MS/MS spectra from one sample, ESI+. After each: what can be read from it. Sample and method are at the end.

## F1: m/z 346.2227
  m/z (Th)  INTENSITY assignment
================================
  211.0754      100.0
  265.1432       77.0 C15H21O4+ (C2H11NO2 lost)
  283.1535       71.7 C15H23O5+ (C2H9NO lost)
  121.1012       29.2
   99.0441       24.5  C5H7O2+
  247.1328       22.2 C15H19O3+ (C2H13NO3 lost)
  123.0443       22.0  C7H7O2+
  299.1151       15.6
   95.0491       15.1   C6H7O+
   72.0810       14.8  C4H10N+
  183.1016       14.8 C10H15O3+
  185.0805       14.7 C9H13O4+
  165.0907       14.1 C10H13O2+
  253.0865       13.9
  181.0857       13.0 C10H13O3+
  109.0648       12.3   C7H9O+
  225.0910       12.2
   85.0649       11.8   C5H9O+
   93.0699       11.6    C7H9+
  275.1057       11.1
  205.1221       10.4
  346.2198       10.3 C17H32NO6+ (precursor)
   70.0655        9.0   C4H8N+
  101.0596        8.8  C5H9O2+
  149.0966        8.5 C10H13O+
  187.1094        8.4
  111.0806        8.4  C7H11O+
  251.1069        8.3
Best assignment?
Ion formula probably C17H32NO6+. A better scan would help confirm this. Elutes at 1.9 min.

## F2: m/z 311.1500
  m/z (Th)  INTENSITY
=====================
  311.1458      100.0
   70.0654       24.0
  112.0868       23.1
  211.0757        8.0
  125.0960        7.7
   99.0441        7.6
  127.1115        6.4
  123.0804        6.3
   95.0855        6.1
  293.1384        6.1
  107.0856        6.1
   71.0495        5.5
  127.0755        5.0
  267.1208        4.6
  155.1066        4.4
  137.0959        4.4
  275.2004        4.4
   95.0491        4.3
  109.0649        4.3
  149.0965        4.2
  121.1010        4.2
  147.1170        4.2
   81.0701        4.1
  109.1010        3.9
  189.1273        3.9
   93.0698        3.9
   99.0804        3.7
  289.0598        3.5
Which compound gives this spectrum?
Tentative formulas, best first: C17H19N4O2+, score 0.72. The first would be C17H18N4O2 as [M+H]+. If C17H19N4O2+: fragments: 293.1384 C17H17N4O+, 211.0757 C14H11O2+, 189.1273 C13H17O+, 155.1066 C9H15O2+, 149.0965 C10H13O+, 147.1170 C11H15+, 137.0959 C9H13O+, 127.0755 C7H11O2+, 112.0868 C5H10N3+, 109.1010 C8H13+, 109.0649 C7H9O+, 107.0856 C8H11+, 99.0804 C6H11O+, 99.0441 C5H7O2+, 95.0855 C7H11+, 95.0491 C6H7O+, 93.0698 C7H9+, 81.0701 C6H9+, 71.0495 C4H7O+, 70.0654 C4H8N+. Elutes at 2.0 min.

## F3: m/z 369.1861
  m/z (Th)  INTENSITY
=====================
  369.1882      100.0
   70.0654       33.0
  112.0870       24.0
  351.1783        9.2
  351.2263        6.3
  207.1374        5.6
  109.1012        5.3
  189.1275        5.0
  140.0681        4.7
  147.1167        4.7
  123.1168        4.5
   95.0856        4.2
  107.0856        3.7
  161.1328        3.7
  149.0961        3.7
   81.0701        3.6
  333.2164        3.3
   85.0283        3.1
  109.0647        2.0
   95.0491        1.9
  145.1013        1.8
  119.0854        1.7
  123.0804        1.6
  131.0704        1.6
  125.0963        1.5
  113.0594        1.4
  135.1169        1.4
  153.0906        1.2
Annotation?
Low-mass fragments fit 161.1328 C12H17+, 147.1167 C11H15+, 145.1013 C11H13+, 123.1168 C9H15+, 119.0854 C9H11+, 109.1012 C8H13+, 107.0856 C8H11+, 95.0856 C7H11+, 85.0283 C4H5O2+, 81.0701 C6H9+, 70.0654 C4H8N+. Elutes at 1.9 min.

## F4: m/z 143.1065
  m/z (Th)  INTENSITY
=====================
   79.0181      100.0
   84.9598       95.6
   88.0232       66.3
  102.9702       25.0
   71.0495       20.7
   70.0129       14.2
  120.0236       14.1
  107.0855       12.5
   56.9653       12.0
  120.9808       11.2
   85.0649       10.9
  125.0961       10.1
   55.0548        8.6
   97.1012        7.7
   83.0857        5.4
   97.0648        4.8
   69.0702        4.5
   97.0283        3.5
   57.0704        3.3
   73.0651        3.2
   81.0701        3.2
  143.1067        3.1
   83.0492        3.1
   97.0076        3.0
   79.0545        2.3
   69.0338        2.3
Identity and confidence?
C8H15O2+; most likely C8H14O2 as [M+H]+. No structure assigned. Some main peaks are unassigned, so the spectrum may be mixed. Elutes at 1.9 min.

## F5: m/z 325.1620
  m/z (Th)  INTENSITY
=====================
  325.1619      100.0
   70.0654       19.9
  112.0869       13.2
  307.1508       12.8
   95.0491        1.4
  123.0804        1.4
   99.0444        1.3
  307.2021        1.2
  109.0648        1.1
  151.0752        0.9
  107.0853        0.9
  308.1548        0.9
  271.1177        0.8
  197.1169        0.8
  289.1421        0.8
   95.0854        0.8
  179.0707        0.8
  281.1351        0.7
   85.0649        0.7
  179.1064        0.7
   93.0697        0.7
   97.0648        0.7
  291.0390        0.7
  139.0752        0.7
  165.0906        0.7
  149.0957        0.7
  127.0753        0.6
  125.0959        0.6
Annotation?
Mass differences fit H2O to 307.1508. Low-mass fragments fit 99.0444 C5H7O2+, 70.0654 C4H8N+. Elutes at 2.0 min.

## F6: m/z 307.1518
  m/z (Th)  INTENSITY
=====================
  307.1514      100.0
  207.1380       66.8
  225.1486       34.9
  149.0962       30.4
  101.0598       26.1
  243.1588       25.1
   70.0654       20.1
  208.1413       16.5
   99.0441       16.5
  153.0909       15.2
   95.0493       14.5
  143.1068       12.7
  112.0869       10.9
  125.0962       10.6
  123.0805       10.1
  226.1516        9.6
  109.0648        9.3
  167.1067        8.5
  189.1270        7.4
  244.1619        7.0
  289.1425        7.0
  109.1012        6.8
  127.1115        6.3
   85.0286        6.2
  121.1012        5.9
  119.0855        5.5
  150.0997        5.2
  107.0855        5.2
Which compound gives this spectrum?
Mass differences fit H2O to 289.1425. Low-mass fragments fit 143.1068 C8H15O2+, 119.0855 C9H11+, 109.1012 C8H13+, 107.0855 C8H11+, 85.0286 C4H5O2+, 70.0654 C4H8N+. Elutes at 2.0 min.

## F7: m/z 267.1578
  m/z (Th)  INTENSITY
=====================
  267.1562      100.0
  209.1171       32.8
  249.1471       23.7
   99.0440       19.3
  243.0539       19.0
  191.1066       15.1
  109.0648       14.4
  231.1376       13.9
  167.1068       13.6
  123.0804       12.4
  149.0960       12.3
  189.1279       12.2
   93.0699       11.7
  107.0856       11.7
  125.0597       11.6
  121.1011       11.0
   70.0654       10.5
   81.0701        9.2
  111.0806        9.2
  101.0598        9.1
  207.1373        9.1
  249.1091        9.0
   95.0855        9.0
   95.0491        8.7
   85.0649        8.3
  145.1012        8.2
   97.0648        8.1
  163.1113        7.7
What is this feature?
Mass differences fit H2O to 249.1471, 2 H2O to 231.1376, C2H4O2 to 207.1373. Low-mass fragments fit 145.1012 C11H13+, 111.0806 C7H11O+, 107.0856 C8H11+, 95.0855 C7H11+, 93.0699 C7H9+, 81.0701 C6H9+, 70.0654 C4H8N+. Elutes at 1.9 min.

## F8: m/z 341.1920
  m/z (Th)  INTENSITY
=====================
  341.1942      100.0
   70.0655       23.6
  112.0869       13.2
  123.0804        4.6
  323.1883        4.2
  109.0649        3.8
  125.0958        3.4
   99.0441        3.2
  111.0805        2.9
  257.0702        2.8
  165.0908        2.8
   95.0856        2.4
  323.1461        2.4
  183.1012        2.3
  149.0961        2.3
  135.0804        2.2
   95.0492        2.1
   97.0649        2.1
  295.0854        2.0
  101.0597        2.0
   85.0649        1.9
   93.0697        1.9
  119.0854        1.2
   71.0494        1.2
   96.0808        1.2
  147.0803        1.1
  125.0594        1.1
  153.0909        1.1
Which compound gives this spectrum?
Low-mass fragments fit 119.0854 C9H11+, 109.0649 C7H9O+, 95.0856 C7H11+, 93.0697 C7H9+, 71.0494 C4H7O+, 70.0655 C4H8N+. Elutes at 2.0 min.

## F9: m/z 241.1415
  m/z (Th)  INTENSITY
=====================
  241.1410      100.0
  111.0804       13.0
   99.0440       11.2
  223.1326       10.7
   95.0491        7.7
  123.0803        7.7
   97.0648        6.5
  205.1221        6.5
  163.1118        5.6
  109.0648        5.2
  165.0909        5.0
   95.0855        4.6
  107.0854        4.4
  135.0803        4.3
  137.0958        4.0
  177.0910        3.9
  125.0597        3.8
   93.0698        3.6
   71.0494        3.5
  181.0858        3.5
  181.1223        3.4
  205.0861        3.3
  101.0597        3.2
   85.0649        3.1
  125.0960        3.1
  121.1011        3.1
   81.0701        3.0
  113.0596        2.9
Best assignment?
Low-mass fragments fit 107.0854 C8H11+, 95.0855 C7H11+, 93.0698 C7H9+, 71.0494 C4H7O+. Elutes at 1.9 min.

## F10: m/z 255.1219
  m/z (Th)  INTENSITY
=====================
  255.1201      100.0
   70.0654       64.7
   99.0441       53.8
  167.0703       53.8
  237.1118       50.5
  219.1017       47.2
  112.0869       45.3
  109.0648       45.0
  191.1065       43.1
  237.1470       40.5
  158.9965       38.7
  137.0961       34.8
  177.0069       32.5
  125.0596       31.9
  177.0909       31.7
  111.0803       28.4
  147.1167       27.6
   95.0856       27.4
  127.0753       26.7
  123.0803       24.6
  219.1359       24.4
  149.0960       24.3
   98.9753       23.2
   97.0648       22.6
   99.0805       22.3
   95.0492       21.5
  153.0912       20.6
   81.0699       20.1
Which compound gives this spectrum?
Mass differences fit H2O to 237.1118, 2 H2O to 219.1017, CH2O2 + H2O to 191.1065, C6H10O4 to 109.0648. Low-mass fragments fit 147.1167 C11H15+, 95.0856 C7H11+, 81.0699 C6H9+, 70.0654 C4H8N+. Elutes at 2.0 min.

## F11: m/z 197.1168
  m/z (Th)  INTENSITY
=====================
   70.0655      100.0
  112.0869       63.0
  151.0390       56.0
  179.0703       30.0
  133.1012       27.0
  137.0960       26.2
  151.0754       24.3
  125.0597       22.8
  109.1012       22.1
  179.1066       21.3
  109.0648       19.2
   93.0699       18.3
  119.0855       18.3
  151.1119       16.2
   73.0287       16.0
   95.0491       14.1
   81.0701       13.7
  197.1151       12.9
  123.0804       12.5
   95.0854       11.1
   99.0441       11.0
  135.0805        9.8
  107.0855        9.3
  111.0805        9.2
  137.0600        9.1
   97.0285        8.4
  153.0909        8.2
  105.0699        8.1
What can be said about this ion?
Mass differences fit H2O to 179.1066, CH2O2 to 151.1119, C2H6O to 151.0754, C2H4O2 to 137.0960. Low-mass fragments fit 151.1119 C10H15O+, 119.0855 C9H11+, 109.1012 C8H13+, 107.0855 C8H11+, 105.0699 C8H9+, 95.0854 C7H11+, 93.0699 C7H9+, 81.0701 C6H9+, 73.0287 C3H5O2+. Elutes at 2.0 min.

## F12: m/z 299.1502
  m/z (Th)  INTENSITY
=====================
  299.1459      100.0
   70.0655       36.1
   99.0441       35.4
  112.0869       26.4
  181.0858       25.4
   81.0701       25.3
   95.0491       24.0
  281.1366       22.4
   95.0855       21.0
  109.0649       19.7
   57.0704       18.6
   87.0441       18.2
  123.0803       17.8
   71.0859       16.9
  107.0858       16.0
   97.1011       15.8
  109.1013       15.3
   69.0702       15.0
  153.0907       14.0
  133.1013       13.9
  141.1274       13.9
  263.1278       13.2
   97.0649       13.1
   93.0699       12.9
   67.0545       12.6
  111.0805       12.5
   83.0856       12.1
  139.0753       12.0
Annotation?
Tentative formulas, best first: C16H19N4O2+, score 0.64. The first would be C16H18N4O2 as [M+H]+. If C16H19N4O2+: fragment formulas: 263.1278 C16H15N4+, 153.0907 C9H13O2+, 139.0753 C8H11O2+, 112.0869 C5H10N3+, 111.0805 C7H11O+, 109.1013 C8H13+, 109.0649 C7H9O+, 107.0858 C8H11+, 99.0441 C5H7O2+, 97.1011 C7H13+, 97.0649 C6H9O+, 95.0855 C7H11+, 95.0491 C6H7O+, 93.0699 C7H9+, 87.0441 C4H7O2+, 83.0856 C6H11+, 81.0701 C6H9+, 71.0859 C5H11+, 70.0655 C4H8N+, 69.0702 C5H9+, 67.0545 C5H7+, 57.0704 C4H9+. Elutes at 2.0 min.

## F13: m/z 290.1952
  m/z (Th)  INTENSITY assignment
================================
   70.0655      100.0   C4H8N+
  112.0869       43.6
  237.1122       22.4
   99.0439       15.7  C5H7O2+
  255.1227       15.4
  195.1011       11.6 C11H15O3+ (C3H13NO2 lost)
  139.0390       11.2  C7H7O3+
  209.1532       10.7 C13H21O2+ (CH7NO3 lost)
  123.0444       10.2  C7H7O2+
  209.1178        9.8 C12H17O3+ (C2H11NO2 lost)
   95.0491        9.1   C6H7O+
  127.0754        9.0 C7H11O2+
  123.0803        8.7
  109.0647        8.7   C7H9O+
   71.0688        8.5
   95.0856        8.4   C7H11+
  227.1280        7.8 C12H19O4+ (C2H9NO lost)
  125.0598        7.8  C7H9O2+
  191.1068        7.1 C12H15O2+ (C2H13NO3 lost)
  107.0855        6.6   C8H11+
  237.1485        6.5 C14H21O3+ (2 H2O + NH3 lost)
  111.0804        6.3  C7H11O+
  149.0963        6.2 C10H13O+
   81.0701        6.2    C6H9+
  177.0909        6.0 C11H13O2+
  165.0915        5.7
  167.1072        5.6
  151.1121        5.6 C10H15O+
Best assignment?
Ion formula probably C14H28NO5+. A better scan would help confirm this. Elutes at 1.9 min.

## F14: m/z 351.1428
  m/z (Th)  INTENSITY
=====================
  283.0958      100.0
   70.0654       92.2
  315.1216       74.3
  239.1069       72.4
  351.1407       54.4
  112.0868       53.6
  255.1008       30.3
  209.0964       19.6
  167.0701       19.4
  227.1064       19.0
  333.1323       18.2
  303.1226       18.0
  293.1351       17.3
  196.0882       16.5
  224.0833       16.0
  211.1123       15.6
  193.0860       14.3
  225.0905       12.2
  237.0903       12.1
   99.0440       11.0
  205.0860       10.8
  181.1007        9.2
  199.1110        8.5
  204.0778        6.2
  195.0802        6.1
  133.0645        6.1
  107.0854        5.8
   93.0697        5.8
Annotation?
Mass differences fit H2O to 333.1323, 2 H2O to 315.1216, C6H10O4 to 205.0860. Low-mass fragments fit 107.0854 C8H11+, 93.0697 C7H9+, 70.0654 C4H8N+. Elutes at 1.9 min.

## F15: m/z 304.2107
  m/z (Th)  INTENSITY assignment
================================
  223.1330      100.0 C13H19O3+ (C2H11NO2 lost)
  251.1270       93.6
  241.1432       85.4 C13H21O4+ (C2H9NO lost)
  269.1375       74.7
   99.0441       71.2  C5H7O2+
  137.0601       59.6  C8H9O2+
  111.0803       56.1  C7H11O+
  205.1225       55.3 C13H17O2+ (C2H13NO3 lost)
   97.0650       54.2   C6H9O+
   95.0493       52.2   C6H7O+
  163.1121       49.8 C11H15O+
  109.0648       49.5   C7H9O+
   95.0854       38.5   C7H11+
  123.0803       37.9
  107.0854       37.7   C8H11+
  249.1848       37.5
  209.1168       37.5 C12H17O3+ (C3H13NO2 lost)
  181.1223       36.6
  149.0962       35.2 C10H13O+
  125.0959       34.6
  101.0596       33.3  C5H9O2+
  183.1014       32.5
  304.2115       31.5 C15H30NO5+ (precursor)
  165.0909       30.9 C10H13O2+
  233.1172       30.5
  127.0752       30.4 C7H11O2+
   85.0648       30.2   C5H9O+
  125.0595       29.8  C7H9O2+
What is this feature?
A weak lead: CAR 8:0;O, C15H29NO5, [M+H]+. A better scan would help confirm this. Elutes at 1.9 min.

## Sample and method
Organism: Homo sapiens
MS platform: Q Exactive
Material: anal region
Clinical group: healthy
Method: C18 positive ESI, Q Exactive
Extract: ethanol-water (9:1)
Project: Amerindians UrbanizationGradient
Keywords: feces, urine, skin, urban
Accession: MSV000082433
